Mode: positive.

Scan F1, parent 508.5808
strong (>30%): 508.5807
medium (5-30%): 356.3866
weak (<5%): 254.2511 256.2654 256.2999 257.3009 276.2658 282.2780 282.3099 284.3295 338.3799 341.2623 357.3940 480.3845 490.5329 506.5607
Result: Tentative composition C35H74N+. This scan alone may not settle the call. RT = 586 s

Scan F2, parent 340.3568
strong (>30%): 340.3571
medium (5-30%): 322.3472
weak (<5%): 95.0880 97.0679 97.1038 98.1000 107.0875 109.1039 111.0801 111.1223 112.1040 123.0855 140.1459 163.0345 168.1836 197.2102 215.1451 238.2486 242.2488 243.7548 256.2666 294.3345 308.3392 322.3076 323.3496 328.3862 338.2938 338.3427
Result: C22H46NO+; most likely C22H45NO as [M+H]+. No structure assigned. RT = 563 s.
Ranked candidates for C22H45NO [M+H]+: 2-[[(Z)-icos-11-enyl]amino]ethanol, CCCCCCCCC=CCCCCCCCCCCNCCO, p=0.28; 3-(nonadec-1-enylamino)propan-1-ol, CCCCCCCCCCCCCCCCCC=CNCCCO, p=0.06; CCCCCCCCCCCCCCCCC1CCC(O)C(C)N1 (in silico), p=0.03; not listed, p=0.63
Peak formulas, by exact mass: 111.0801 = C7H11O+; 322.3472 = C22H44N+; 340.3571 = C22H46NO+ precursor

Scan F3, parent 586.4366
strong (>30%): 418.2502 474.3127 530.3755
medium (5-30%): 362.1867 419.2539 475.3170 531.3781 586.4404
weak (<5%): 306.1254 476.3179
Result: C36H61NO3P+; most likely C36H60NO3P as [M+H]+. No structure assigned. Likely class: Benzene and substituted derivatives. RT = 581 s.
Ranked candidates for C36H60NO3P [M+H]+: CCCCN(CCCC)P(=O)(Oc1ccc(C(C)(C)C)cc1C(C)(C)C)Oc1ccc(C(C)(C)C)cc1C(C)(C)C (in silico), p=0.11; CC(C)(C)c1cc(C(C)(C)C)c(OP(N)(=O)Oc2c(C(C)(C)C)cc(C(C)(C)C)cc2C(C)(C)C)c(C(C)(C)C)c1 (in silico), p=0.03; not listed, p=0.86
Peak formulas, by exact mass: 362.1867 = C20H29NO3P+; 418.2502 = C24H37NO3P+; 474.3127 = C28H45NO3P+; 530.3755 = C32H53NO3P+; 586.4404 = C36H61NO3P+ precursor

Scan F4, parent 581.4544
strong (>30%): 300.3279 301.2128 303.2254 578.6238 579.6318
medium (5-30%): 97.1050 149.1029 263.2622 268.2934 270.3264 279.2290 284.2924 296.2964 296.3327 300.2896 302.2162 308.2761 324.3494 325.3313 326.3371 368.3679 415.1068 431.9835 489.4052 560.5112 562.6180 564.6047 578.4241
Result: Composition C36H62NaO4+; not identified further. This scan alone may not settle the call. Some main peaks are unassigned, so the spectrum may be mixed. RT = 572 s

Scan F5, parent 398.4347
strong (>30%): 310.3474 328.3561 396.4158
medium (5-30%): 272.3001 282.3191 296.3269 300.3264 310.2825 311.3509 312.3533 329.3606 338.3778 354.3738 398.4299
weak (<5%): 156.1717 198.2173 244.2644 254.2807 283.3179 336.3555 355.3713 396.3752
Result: Tentative composition C26H56NO+. This scan alone may not settle the call. RT = 579 s.
Peak formulas, by exact mass: 244.2644 = C15H34NO+; 300.3264 = C19H42NO+; 310.3474 = C21H44N+; 338.3778 = C23H48N+; 354.3738 = C23H48NO+

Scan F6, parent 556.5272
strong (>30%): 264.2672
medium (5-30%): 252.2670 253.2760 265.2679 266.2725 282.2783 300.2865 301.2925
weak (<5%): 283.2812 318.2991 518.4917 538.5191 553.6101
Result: Composition C34H70NO4+; not identified further. This scan alone may not settle the call. RT = 571 s

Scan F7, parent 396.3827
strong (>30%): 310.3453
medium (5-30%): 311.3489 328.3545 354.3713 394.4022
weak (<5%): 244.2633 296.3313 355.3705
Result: Tentative composition C25H50NO2+. This scan alone may not settle the call. RT = 582 s

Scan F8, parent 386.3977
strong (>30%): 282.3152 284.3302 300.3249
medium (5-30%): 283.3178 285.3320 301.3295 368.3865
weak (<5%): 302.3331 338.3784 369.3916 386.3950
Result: Tentative composition C24H52NO2+. This ion alone may not settle the call. RT = 562 s

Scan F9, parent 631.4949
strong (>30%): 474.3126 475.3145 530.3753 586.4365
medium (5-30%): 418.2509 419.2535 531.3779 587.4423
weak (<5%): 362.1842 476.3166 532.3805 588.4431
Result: Tentative composition C37H68NaO6+. This scan alone may not settle the call. Some main peaks are unassigned, so the spectrum may be mixed. RT = 582 s

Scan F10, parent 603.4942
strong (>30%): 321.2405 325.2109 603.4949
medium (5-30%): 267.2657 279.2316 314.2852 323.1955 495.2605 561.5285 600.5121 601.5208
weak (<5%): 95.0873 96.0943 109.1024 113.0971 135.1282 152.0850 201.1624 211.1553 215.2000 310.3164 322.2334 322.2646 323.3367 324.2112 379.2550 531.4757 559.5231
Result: Small ions: 113.0971 C7H13O+, 109.1024 C8H13+. RT = 570 s

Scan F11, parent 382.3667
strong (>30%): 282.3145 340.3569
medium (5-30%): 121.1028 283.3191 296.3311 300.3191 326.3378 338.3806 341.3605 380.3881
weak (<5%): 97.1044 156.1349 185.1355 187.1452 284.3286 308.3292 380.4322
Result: Composition C24H48NO2+; not identified further. This scan alone may not settle the call. RT = 561 s.
Peak formulas, by exact mass: 296.3311 = C20H42N+; 338.3806 = C23H48N+; 340.3569 = C22H46NO+

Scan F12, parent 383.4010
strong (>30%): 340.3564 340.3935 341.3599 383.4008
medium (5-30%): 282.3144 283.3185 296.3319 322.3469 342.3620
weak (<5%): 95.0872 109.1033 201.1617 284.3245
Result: C24H51N2O+; most likely C24H50N2O as [M+H]+. No structure assigned. This scan alone may not settle the call. RT = 569 s.
Ranked candidates for C24H50N2O [M+H]+: CCCCCCCCCCCCCCCCCCNCCCCNC(C)=O, p=0.37; not listed, p=0.63
Peak formulas, by exact mass: 296.3319 = C20H42N+; 322.3469 = C22H44N+; 340.3564 = C22H46NO+; 340.3935 = C23H50N+; 383.4008 = C24H51N2O+ precursor

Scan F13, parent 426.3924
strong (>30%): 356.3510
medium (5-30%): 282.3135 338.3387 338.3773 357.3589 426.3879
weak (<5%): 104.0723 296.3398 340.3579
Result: Tentative composition C26H52NO3+. This scan alone may not settle the call. RT = 572 s

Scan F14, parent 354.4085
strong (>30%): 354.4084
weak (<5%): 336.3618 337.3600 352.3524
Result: Composition C24H52N+; not identified further. This scan alone may not settle the call. RT = 579 s

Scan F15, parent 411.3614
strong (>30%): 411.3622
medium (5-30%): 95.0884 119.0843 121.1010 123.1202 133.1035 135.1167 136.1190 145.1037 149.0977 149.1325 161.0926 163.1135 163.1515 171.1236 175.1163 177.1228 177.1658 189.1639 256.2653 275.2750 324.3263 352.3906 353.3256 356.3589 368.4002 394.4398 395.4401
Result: Tentative composition C29H47O+. RT = 576 s

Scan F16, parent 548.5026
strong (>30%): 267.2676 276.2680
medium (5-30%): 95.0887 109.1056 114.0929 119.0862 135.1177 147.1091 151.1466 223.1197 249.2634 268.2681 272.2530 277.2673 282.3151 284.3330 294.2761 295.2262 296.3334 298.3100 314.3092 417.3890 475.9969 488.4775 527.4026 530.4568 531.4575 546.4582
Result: Tentative composition C35H66NO3+. RT = 564 s.
Peak formulas, by exact mass: 119.0862 = C9H11+; 135.1177 = C10H15+; 267.2676 = C18H35O+; 276.2680 = C19H34N+; 282.3151 = C19H40N+; 284.3330 = C19H42N+; 295.2262 = C18H31O3+; 296.3334 = C20H42N+; 298.3100 = C19H40NO+

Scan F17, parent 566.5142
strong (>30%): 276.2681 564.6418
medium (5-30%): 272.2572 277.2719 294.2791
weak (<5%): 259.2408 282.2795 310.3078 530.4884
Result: Tentative composition C35H68NO4+. This ion alone may not settle the call. Some main peaks are unassigned, so the spectrum may be mixed. RT = 564 s

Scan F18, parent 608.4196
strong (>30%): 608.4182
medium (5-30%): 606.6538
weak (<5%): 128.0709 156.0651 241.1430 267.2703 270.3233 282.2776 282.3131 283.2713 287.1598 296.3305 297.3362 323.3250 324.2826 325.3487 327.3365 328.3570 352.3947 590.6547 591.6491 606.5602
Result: Tentative composition C36H60NNaO3P+. This ion alone may not settle the call. RT = 582 s

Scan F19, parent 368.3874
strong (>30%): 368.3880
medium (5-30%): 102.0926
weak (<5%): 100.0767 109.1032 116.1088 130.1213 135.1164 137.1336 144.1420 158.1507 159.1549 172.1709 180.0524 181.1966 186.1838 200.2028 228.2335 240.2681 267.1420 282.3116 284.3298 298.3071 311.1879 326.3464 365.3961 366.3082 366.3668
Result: Tentatively amylamine-C19:0, CCCCCCCCCCCCCCCCCCC(=O)NCCCCC or a related isomer (C24H49NO, [M+H]+). RT = 568 s

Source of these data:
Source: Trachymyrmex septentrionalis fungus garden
Instrument: maXis
Material: fungus garden
Extract: dichloromethane:methanol 2:1
Method: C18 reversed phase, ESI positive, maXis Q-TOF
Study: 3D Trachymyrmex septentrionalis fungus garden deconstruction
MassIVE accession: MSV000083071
